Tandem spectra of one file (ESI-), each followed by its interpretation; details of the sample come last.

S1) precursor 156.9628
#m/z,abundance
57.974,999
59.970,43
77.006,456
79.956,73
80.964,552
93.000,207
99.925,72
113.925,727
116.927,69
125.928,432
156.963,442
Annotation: Likely inorganic or metal-containing ion. Retention time: 11.0 min. Collision energy 30.

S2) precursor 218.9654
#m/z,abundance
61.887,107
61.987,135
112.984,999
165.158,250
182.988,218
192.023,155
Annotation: Likely inorganic or metal-containing ion. Retention time: 11.0 min. Collision energy 30.

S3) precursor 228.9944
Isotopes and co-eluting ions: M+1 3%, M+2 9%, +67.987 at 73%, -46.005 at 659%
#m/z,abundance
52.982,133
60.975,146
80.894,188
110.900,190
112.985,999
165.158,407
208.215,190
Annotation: Tentative composition C4H3F6O4-. Much of the strong signal is not assigned to this ion. Retention time: 11.0 min. Collision energy 30.

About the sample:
Organism or sample type: Homo sapiens
Acquired on: Thermo Q Exactive Orbitrap
Preparation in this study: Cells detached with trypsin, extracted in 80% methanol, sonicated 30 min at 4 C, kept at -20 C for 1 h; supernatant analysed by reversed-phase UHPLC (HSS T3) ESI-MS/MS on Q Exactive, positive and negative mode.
Sample metadata: treatment: normoxia (control); method: negative mode, reversed phase; time: 24 h; strain: 5637 bladder cancer cell line; material: cultured cells
Title: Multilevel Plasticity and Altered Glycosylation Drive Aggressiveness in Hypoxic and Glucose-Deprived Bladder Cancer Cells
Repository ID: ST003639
